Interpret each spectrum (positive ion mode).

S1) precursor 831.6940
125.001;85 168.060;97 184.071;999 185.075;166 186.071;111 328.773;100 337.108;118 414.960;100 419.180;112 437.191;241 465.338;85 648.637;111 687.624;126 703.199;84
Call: Best ion formula, uncertain: C47H96N2O7P+. This scan alone may not settle the call. tR 360 s.

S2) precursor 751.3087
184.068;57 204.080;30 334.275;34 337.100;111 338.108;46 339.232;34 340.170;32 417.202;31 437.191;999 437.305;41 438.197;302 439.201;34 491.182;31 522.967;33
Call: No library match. Formula: undetermined. tR 361 s.

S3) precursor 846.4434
119.084;356(C9H11+) 120.088;69 127.038;51(C6H7O3+) 135.081;89(C9H11O+) 173.036;42 184.070;89 281.137;197(C15H21O5+) 282.138;77 415.210;999(C24H31O6+) 416.210;253(C16H34NO11+) 417.211;85(C20H33O9+) 437.193;861(C26H29O6+) 438.194;74 480.927;47
Call: Best ion formula, uncertain: C48H64NO12+. This ion alone may not settle the call. Confidence 0.59. tR 367 s.

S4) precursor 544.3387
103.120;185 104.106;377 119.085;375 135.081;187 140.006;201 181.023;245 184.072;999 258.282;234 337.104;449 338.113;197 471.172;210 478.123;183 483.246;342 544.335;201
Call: Best ion formula, uncertain: C28H51NO7P+. tR 377 s.

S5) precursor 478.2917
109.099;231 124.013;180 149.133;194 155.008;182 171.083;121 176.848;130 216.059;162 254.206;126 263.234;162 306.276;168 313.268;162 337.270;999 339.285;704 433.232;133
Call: Ion formula C23H45NO7P+; adduct and structure open. This scan alone may not settle the call. tR 378 s.

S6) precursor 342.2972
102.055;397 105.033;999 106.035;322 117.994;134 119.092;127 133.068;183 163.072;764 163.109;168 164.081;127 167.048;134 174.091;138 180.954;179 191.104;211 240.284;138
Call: Best ion formula, uncertain: C20H40NO3+. This scan alone may not settle the call. Much of the strong signal is not assigned to this ion. tR 396 s.

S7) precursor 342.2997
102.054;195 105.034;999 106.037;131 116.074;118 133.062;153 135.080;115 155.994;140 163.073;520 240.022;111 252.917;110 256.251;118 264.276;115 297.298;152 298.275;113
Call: Best ion formula, uncertain: C20H40NO3+. Much of the strong signal is not assigned to this ion. tR 397 s.

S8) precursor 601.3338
109.103;103 133.086;161(C6H13O3+) 155.010;110(C3H8O5P+) 177.105;174 199.129;94 267.266;132(C18H35O+) 291.185;103 316.232;146 325.132;120 339.283;174 341.303;999(C21H41O3+) 341.347;184 342.303;427 531.356;94
Call: Probably LPI 18:0, C27H53O12P, as [M+H]+. Confidence 0.74. tR 401 s.

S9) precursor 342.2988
102.054;156(C4H8NO2+) 105.033;999(C7H5O+) 106.036;108 107.086;70(C8H11+) 131.082;97 136.930;84 146.078;80 154.938;101 163.075;569 164.077;83 210.967;103 237.023;102 263.258;71 296.294;404(C19H38NO+)
Call: Best ion formula, uncertain: C20H40NO3+. Confidence 0.89. tR 410 s.
Structure candidates for C20H39NO3 [M+H]+, most likely first: 2-acetamidooctadecanoic acid, CCCCCCCCCCCCCCCCC(NC(C)=O)C(=O)O, p=0.10; not listed, p=0.90

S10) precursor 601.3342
109.026;62 155.010;178(C3H8O5P+) 173.018;115 184.074;58 258.278;93 267.263;81 305.212;70(C19H29O3+) 317.059;91 335.077;67 335.130;58 341.302;999(C21H41O3+) 342.304;264 343.306;95 510.221;65
Call: A weak lead: LPI 18:0, C27H53O12P, [M+H]+. Confidence 0.54. tR 413 s.

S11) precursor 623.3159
203.045;188 265.007;242(C6H11NaO8P+) 283.017;169(C6H13NaO9P+) 321.237;999(C18H34NaO3+) 322.241;999 323.230;189 339.240;152 340.242;176 341.300;246 355.214;178 365.133;390 443.252;310(C21H41NaO6P+) 461.270;161 623.314;435(precursor)
Call: Best ion formula, uncertain: C27H53NaO12P+. This scan alone may not settle the call. Confidence 0.72. tR 419 s.

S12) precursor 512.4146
119.070;110(C5H11O3+) 133.084;999(C6H13O3+) 134.087;199 177.109;292 239.144;110 254.281;165(C17H36N+) 276.268;139(C19H34N+) 301.138;101 327.202;153(C14H31O8+) 341.297;110 375.182;101 509.333;280 510.341;107 510.557;166
Call: Best ion formula, uncertain: C26H58NO8+. Confidence 0.57. tR 435 s.
Structure candidates for C26H54O8 [M+NH4]+, most likely first: Dodecylheptaglycol, CCCCCCCCCCCCOCCOCCOCCOCCOCCOCCOCCO, p=0.38; not listed, p=0.62

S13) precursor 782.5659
146.984;105(C4H4O4P+) 184.071;999 185.075;82 204.080;39 265.281;39 546.349;40 575.496;38 598.480;51 599.486;59 600.496;36 721.477;58 723.492;65(C41H72O8P+) 780.550;163 782.566;136(precursor)
Call: Best ion formula, uncertain: C44H81NO8P+. Likely class: Glycerophospholipids. Confidence 0.70. tR 441 s.

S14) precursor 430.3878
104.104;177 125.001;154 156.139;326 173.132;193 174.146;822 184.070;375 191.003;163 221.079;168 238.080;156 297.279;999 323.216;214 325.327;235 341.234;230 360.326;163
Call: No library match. Formula: undetermined. Low-mass fragments fit 173.132 C13H17+. tR 441 s.

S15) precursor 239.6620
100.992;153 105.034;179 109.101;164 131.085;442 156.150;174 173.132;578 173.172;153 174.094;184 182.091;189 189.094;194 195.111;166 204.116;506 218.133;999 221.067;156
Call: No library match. Formula: undetermined. tR 441 s.

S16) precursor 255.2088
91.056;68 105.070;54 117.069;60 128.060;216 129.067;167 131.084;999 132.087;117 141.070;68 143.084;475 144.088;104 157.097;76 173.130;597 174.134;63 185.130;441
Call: Best ion formula, uncertain: C19H27+. This scan alone may not settle the call. Much of the strong signal is not assigned to this ion. tR 442 s.

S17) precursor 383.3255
97.101;63(C7H13+) 128.070;119(C6H10NO2+) 173.132;69(C13H17+) 184.075;50 212.202;51 258.187;54 268.299;999(C18H38N+) 269.300;222 278.278;165 281.101;58 310.307;50 324.325;234(C21H42NO+) 331.209;67 338.310;51
Call: Best ion formula, uncertain: C22H43N2O3+. This scan alone may not settle the call. Confidence 0.80. tR 444 s.

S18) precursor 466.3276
139.046;71 155.008;138 180.983;71 184.069;200 254.995;76 294.313;999(C20H40N+) 295.317;148 312.326;186(C20H42NO+) 313.202;111 313.287;74 322.310;73(C21H40NO+) 352.202;82 361.081;71 392.288;74(C20H43NO4P+)
Call: Probably LPE O-18:1, C23H48NO6P, as [M+H]+. Confidence 0.74. tR 451 s.

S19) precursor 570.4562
133.084;999(C6H13O3+) 134.092;90 157.135;45 177.109;284 184.072;74 204.084;60 239.142;85(C17H19O+) 264.263;62 270.316;144(C18H40N+) 271.317;101 301.140;93 327.200;77(C14H31O8+) 371.224;159(C16H35O9+) 417.754;49
Call: Best ion formula, uncertain: C29H64NO9+. Confidence 0.57. tR 455 s.
Structure candidates for C29H60O9 [M+NH4]+, most likely first: CCCCCCCCCCCCCOCCOCCOCCOCCOCCOCCOCCOCCO, p=0.17; CC(C)CCCCCCCCCCOCCOCCOCCOCCOCCOCCOCCOCCO, p=0.05; not listed, p=0.78

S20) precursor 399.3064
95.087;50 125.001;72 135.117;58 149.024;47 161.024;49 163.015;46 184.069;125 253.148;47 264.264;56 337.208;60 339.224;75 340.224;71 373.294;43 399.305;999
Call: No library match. Formula: undetermined. Low-mass fragments fit 135.117 C10H15+. tR 462 s.

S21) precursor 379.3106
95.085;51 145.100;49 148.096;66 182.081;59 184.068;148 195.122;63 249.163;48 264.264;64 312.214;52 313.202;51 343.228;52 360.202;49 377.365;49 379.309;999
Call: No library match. Formula: undetermined. Low-mass fragments fit 148.096 C6H14NO3+, 95.085 C7H11+. tR 462 s.

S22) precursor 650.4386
102.055;92(C4H8NO2+) 104.106;88(C5H14NO+) 155.012;76 171.099;104 184.071;999 219.177;81 240.130;75 270.170;75(C14H24NO4+) 286.307;80(C18H40NO+) 289.265;77 506.348;75 511.398;351(C30H55O6+) 581.244;238 637.301;200
Call: Best ion formula, uncertain: C33H65NO9P+. This scan alone may not settle the call. Confidence 0.67. tR 471 s.

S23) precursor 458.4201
98.098;112 116.106;180(C6H14NO+) 156.134;463 174.148;999(C9H20NO2+) 175.148;226 189.030;180 263.254;132 325.308;371(C21H41O2+) 341.291;109 399.076;154 406.299;105 417.087;134 438.334;145 440.409;103(C27H54NO3+)
Call: Best ion formula, uncertain: C27H56NO4+. This scan alone may not settle the call. Confidence 0.68. tR 473 s.

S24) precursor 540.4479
97.065;97(C6H9O+) 131.003;95 133.085;999 149.131;103(C11H17+) 177.106;264 180.062;108 195.118;193 237.182;109 252.134;111 282.292;101 286.317;117 327.197;101 417.349;97 504.344;139
Call: Best ion formula, uncertain: C28H62NO8+. This scan alone may not settle the call. Confidence 0.72. tR 477 s.
Structure candidates for C28H58O8 [M+NH4]+, most likely first: CCCCCCCCCCCCCCOCCOCCOCCOCCOCCOCCOCCO, p=0.27; CCCCCCCOCCOCCOCCOCCOCCOCCOCCOCCCCCCC, p=0.03; CCCCCCCCOCCOCCOCCOCCOCCOCCOCCOCCCCCC, p=0.03; CCCCCCCCCCOCCOCCOCCOCCOCCOCCOCCOCCCC, p=0.03; not listed, p=0.64

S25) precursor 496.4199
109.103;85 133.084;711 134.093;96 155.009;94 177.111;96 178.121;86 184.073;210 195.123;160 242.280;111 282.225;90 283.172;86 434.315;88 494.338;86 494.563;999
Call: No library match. Formula: undetermined. tR 482 s.

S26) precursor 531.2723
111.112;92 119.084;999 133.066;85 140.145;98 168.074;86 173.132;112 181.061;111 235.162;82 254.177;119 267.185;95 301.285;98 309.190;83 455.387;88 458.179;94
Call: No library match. Formula: undetermined. Low-mass fragments fit 173.132 C13H17+. tR 492 s.

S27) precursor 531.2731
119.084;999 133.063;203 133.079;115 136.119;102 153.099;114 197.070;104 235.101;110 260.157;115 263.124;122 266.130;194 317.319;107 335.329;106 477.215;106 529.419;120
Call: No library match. Formula: undetermined. tR 493 s.

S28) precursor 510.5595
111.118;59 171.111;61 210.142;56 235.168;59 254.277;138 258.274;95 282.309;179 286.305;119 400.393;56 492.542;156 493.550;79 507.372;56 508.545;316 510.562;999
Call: Best ion formula, uncertain: C34H72NO+. tR 512 s.

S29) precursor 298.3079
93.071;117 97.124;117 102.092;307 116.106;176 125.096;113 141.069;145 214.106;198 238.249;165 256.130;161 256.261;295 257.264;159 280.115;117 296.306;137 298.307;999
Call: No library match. Formula: undetermined. Mass differences fit C3H6 to 256.261. Low-mass fragments fit 93.071 C7H9+. tR 525 s.

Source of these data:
Source given for the study: Homo sapiens
Acquired on: maXis
Run details: dose: pH 8.5
Project: WinCF pH Experiment Dec 2015
